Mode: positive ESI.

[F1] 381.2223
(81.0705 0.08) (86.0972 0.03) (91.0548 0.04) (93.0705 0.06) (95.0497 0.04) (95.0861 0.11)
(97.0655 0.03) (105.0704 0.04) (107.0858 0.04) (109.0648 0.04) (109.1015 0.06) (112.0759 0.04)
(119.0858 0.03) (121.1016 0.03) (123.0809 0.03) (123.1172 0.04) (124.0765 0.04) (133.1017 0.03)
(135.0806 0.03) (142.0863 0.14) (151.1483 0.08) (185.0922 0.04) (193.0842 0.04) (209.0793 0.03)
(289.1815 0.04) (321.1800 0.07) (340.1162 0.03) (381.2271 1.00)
Fragments with one fitting formula: 151.1483 C11H19+, 142.0863 C7H12NO2+, 135.0806 C9H11O+, 133.1017 C10H13+, 123.1172 C9H15+, 123.0809 C8H11O+, 121.1016 C9H13+, 119.0858 C9H11+, 112.0759 C6H10NO+, 109.1015 C8H13+, 109.0648 C7H9O+, 107.0858 C8H11+, 105.0704 C8H9+, 97.0655 C6H9O+, 95.0861 C7H11+, 95.0497 C6H7O+, 93.0705 C7H9+, 91.0548 C7H7+, 81.0705 C6H9+. Often a marker: 91.0548 (benzyl or tropylium); isomers are possible. RT 9.8 min.

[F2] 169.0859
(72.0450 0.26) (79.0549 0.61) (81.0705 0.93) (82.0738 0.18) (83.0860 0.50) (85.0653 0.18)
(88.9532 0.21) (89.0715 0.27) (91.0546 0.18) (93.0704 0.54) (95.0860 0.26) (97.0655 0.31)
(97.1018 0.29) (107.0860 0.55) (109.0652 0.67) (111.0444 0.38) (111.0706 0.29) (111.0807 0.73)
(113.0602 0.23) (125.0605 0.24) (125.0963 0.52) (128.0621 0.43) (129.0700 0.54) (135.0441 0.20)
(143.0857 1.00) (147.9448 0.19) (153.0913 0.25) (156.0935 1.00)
The ion is C9H13O3+. Confidence 1.00. RT 10.1 min.
Fragment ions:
79.0549 = C6H7+ (C3H6O3 lost)
81.0705 = C6H9+ (C3H4O3 lost)
83.0860 = C6H11+ (C3H2O3 lost)
85.0653 = C5H9O+ (C4H4O2 lost)
91.0546 = C7H7+ (C2H6O3 lost)
93.0704 = C7H9+ (C2H4O3 lost)
95.0860 = C7H11+ (C2H2O3 lost)
97.0655 = C6H9O+ (C3H4O2 lost)
97.1018 = C7H13+ (C2O3 lost)
107.0860 = C8H11+ (CH2O3 lost)
109.0652 = C7H9O+ (C2H4O2 lost)
111.0444 = C6H7O2+ (C3H6O lost)
111.0807 = C7H11O+ (C2H2O2 lost)
113.0602 = C6H9O2+ (C3H4O lost)
125.0605 = C7H9O2+ (C2H4O lost)
125.0963 = C8H13O+ (CO2 lost)
135.0441 = C8H7O2+ (CH6O lost)

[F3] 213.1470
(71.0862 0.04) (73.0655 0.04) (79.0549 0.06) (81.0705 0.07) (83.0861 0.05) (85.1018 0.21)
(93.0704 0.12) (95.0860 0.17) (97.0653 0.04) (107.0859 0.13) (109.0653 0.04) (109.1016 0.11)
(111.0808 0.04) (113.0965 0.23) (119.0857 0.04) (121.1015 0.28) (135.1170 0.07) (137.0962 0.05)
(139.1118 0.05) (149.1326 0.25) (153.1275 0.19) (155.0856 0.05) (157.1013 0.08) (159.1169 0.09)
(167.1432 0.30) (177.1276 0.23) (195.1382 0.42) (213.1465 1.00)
Fragments with one fitting formula: 167.1432 C11H19O+, 153.1275 C10H17O+, 149.1326 C11H17+, 139.1118 C9H15O+, 137.0962 C9H13O+, 135.1170 C10H15+, 121.1015 C9H13+, 113.0965 C7H13O+, 111.0808 C7H11O+, 109.1016 C8H13+, 109.0653 C7H9O+, 107.0859 C8H11+, 97.0653 C6H9O+, 95.0860 C7H11+, 85.1018 C6H13+, 73.0655 C4H9O+, 71.0862 C5H11+. RT 10.0 min.

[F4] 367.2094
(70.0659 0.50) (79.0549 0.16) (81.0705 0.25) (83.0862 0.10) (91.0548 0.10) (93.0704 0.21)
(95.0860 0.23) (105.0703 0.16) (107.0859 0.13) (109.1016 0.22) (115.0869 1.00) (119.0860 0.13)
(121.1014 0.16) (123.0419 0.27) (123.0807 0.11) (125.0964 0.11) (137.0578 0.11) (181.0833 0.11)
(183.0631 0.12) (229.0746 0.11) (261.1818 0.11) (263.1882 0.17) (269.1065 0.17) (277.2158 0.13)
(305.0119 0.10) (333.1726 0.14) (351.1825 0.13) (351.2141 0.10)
Fragments with one fitting formula: 125.0964 C8H13O+, 123.0807 C8H11O+, 121.1014 C9H13+, 119.0860 C9H11+, 115.0869 C5H11N2O+, 109.1016 C8H13+, 107.0859 C8H11+, 105.0703 C8H9+, 95.0860 C7H11+, 93.0704 C7H9+, 91.0548 C7H7+, 83.0862 C6H11+, 81.0705 C6H9+. RT 9.9 min.

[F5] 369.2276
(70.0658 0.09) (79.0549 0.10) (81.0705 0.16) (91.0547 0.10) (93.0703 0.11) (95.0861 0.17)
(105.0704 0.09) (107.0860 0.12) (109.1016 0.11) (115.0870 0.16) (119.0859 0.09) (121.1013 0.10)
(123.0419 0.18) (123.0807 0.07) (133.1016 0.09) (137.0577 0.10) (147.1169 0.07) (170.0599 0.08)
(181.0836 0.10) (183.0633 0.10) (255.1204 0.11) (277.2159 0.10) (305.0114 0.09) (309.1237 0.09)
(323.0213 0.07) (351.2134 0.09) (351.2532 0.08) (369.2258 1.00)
Fragments with one fitting formula: 147.1169 C11H15+, 133.1016 C10H13+, 123.0807 C8H11O+, 121.1013 C9H13+, 119.0859 C9H11+, 115.0870 C5H11N2O+, 109.1016 C8H13+, 107.0860 C8H11+, 105.0704 C8H9+, 95.0861 C7H11+, 93.0703 C7H9+, 91.0547 C7H7+, 81.0705 C6H9+, 79.0549 C6H7+, 70.0658 C4H8N+. Often a marker: 91.0547 (benzyl or tropylium), 70.0658 (proline immonium); isomers are possible. RT 9.8 min.

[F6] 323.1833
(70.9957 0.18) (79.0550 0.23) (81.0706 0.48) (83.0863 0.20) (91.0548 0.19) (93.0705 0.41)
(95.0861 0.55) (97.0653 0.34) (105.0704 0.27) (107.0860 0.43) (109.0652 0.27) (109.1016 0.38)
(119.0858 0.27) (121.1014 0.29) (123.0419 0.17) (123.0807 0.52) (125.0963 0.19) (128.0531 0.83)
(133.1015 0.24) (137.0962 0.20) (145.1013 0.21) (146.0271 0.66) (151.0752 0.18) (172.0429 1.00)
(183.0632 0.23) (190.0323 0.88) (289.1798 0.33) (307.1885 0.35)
Fragments with one fitting formula: 145.1013 C11H13+, 137.0962 C9H13O+, 133.1015 C10H13+, 125.0963 C8H13O+, 123.0807 C8H11O+, 121.1014 C9H13+, 119.0858 C9H11+, 109.1016 C8H13+, 109.0652 C7H9O+, 107.0860 C8H11+, 105.0704 C8H9+, 97.0653 C6H9O+, 95.0861 C7H11+, 93.0705 C7H9+, 91.0548 C7H7+. Often a marker: 91.0548 (benzyl or tropylium); isomers are possible. RT 10.1 min.

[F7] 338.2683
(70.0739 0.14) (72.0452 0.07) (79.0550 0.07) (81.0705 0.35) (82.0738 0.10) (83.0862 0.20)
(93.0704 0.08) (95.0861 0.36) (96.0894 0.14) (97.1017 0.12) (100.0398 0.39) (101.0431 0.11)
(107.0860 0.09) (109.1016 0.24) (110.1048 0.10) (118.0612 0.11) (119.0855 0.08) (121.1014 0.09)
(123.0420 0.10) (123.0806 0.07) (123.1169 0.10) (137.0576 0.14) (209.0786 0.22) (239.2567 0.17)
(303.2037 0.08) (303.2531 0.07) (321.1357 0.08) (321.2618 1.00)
Fragments with one fitting formula: 123.1169 C9H15+, 123.0806 C8H11O+, 121.1014 C9H13+, 119.0855 C9H11+, 109.1016 C8H13+, 107.0860 C8H11+, 100.0398 C4H6NO2+, 97.1017 C7H13+, 95.0861 C7H11+, 93.0704 C7H9+, 83.0862 C6H11+, 81.0705 C6H9+. RT 9.9 min.

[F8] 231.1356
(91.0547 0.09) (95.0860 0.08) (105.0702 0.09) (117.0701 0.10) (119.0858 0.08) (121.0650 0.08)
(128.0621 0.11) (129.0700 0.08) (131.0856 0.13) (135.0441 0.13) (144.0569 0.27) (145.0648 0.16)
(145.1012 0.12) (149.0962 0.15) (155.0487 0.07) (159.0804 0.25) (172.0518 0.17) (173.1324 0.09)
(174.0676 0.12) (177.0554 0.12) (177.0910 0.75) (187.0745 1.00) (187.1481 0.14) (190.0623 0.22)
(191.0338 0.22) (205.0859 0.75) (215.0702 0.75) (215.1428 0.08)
The ion is C13H20NaO2+. This ion alone may not settle the call. RT 9.8 min.

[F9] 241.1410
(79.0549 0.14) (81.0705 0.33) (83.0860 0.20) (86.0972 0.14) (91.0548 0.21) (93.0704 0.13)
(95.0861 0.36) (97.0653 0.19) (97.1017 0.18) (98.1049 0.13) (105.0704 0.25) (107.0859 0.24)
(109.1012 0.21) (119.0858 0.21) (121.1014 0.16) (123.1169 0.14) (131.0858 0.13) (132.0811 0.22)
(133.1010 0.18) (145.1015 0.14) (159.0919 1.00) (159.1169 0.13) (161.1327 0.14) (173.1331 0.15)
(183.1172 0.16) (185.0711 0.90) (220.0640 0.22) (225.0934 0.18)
Fragments with one fitting formula: 159.0919 C10H11N2+, 132.0811 C9H10N+, 97.1017 C7H13+, 83.0860 C6H11+. Often a marker: 159.0919 (tryptophan immonium); isomers are possible. RT 9.9 min.

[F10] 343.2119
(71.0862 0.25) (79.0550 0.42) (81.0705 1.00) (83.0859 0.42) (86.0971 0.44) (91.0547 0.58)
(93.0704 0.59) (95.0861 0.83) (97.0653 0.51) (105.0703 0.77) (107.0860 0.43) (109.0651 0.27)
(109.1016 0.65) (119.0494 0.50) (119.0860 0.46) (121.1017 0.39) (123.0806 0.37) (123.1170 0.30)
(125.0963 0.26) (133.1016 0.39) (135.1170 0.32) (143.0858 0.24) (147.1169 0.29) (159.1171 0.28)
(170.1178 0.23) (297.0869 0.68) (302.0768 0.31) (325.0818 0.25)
Fragments with one fitting formula: 170.1178 C9H16NO2+, 147.1169 C11H15+, 143.0858 C11H11+, 135.1170 C10H15+, 133.1016 C10H13+, 125.0963 C8H13O+, 123.1170 C9H15+, 123.0806 C8H11O+, 121.1017 C9H13+, 119.0860 C9H11+, 109.1016 C8H13+, 109.0651 C7H9O+, 107.0860 C8H11+, 105.0703 C8H9+, 97.0653 C6H9O+, 95.0861 C7H11+, 93.0704 C7H9+, 91.0547 C7H7+, 86.0971 C5H12N+, 83.0859 C6H11+, 81.0705 C6H9+, 71.0862 C5H11+. Often a marker: 91.0547 (benzyl or tropylium), 86.0971 (leucine or isoleucine immonium); isomers are possible. RT 10.0 min.

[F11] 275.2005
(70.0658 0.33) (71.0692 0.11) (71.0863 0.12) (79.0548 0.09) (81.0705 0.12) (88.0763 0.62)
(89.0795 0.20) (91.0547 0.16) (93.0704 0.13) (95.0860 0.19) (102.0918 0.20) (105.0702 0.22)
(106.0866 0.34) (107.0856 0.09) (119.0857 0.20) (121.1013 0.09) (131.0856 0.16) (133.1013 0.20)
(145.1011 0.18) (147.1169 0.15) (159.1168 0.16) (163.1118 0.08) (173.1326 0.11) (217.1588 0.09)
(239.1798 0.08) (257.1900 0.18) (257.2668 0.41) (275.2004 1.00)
Losses from the precursor: H2O to 257.1900, 2 H2O to 239.1798. Fragments with one fitting formula: 173.1326 C13H17+, 163.1118 C11H15O+, 159.1168 C12H15+, 147.1169 C11H15+, 145.1011 C11H13+, 133.1013 C10H13+, 131.0856 C10H11+, 121.1013 C9H13+, 119.0857 C9H11+, 107.0856 C8H11+, 105.0702 C8H9+, 95.0860 C7H11+, 93.0704 C7H9+, 91.0547 C7H7+, 81.0705 C6H9+, 79.0548 C6H7+. Often a marker: 91.0547 (benzyl or tropylium); isomers are possible. RT 10.3 min.

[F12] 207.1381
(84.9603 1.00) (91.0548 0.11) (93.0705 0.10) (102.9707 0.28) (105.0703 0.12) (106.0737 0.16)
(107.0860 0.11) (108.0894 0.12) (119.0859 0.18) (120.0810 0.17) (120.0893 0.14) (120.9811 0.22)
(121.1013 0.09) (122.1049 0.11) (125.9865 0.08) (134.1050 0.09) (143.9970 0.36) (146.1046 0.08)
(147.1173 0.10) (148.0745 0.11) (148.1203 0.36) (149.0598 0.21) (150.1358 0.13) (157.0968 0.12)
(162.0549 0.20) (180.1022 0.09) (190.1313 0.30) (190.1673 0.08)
Fragments with one fitting formula: 147.1173 C11H15+, 121.1013 C9H13+, 119.0859 C9H11+, 107.0860 C8H11+, 105.0703 C8H9+, 93.0705 C7H9+, 91.0548 C7H7+. RT 10.1 min.

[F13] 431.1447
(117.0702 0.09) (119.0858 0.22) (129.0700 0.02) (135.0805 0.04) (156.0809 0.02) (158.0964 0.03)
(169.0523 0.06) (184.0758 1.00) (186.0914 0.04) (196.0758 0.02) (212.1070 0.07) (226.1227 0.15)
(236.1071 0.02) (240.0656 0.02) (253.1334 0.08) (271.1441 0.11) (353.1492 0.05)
Candidate ion formulas, none certain: C21H23N2O8+ (score 0.87, explains 100%). If right, neutral C21H22N2O8, [M+H]+. Assuming C21H23N2O8+: assigned ions: 353.1492 C20H21N2O4+, 271.1441 C16H19N2O2+, 253.1334 C16H17N2O+, 226.1227 C15H16NO+, 212.1070 C14H14NO+, 184.0758 C12H10NO+, 119.0858 C9H11+, 117.0702 C9H9+. RT 10.0 min.

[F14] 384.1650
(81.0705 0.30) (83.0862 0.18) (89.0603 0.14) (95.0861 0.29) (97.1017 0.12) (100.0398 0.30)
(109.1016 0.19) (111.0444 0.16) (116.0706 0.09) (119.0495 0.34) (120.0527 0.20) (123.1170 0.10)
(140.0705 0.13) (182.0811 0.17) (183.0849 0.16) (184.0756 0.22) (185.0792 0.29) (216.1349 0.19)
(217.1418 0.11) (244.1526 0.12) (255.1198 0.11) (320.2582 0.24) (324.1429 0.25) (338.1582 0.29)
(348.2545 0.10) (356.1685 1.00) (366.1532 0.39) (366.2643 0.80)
Fragments with one fitting formula: 140.0705 C7H10NO2+, 123.1170 C9H15+, 116.0706 C5H10NO2+, 111.0444 C6H7O2+, 109.1016 C8H13+, 100.0398 C4H6NO2+, 97.1017 C7H13+, 95.0861 C7H11+, 89.0603 C4H9O2+, 83.0862 C6H11+, 81.0705 C6H9+. RT 10.3 min.

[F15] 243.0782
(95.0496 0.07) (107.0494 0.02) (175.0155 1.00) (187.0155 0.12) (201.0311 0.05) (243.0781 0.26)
C11H16O4P+; most likely C11H15O4P as [M+H]+. No structure assigned. Confidence 0.77. RT 10.1 min.
Fragment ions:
95.0496 = C6H7O+
175.0155 = C6H8O4P+ (C5H8 lost)
187.0155 = C7H8O4P+ (C4H8 lost)
201.0311 = C8H10O4P+ (C3H6 lost)
243.0781 = C11H16O4P+ precursor
Possible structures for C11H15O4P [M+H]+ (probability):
CC1(C)COP(=O)(Oc2ccccc2)OC1, p=0.49
CC1(C)CCOP(=O)(Oc2ccccc2)O1, p=0.08
CC1CC(C)OP(=O)(Oc2ccccc2)O1, p=0.03
other, p=0.40

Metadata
The study covers: Fungi, Bacteria, Eukaryota
Preparation in this study: Sediment extracts analysed by UHPLC coupled to Q Exactive Orbitrap mass spectrometer.
Method: UHPLC Q Exactive Orbitrap
Material: ocean sediment
Title: Ocean Sediments
MassIVE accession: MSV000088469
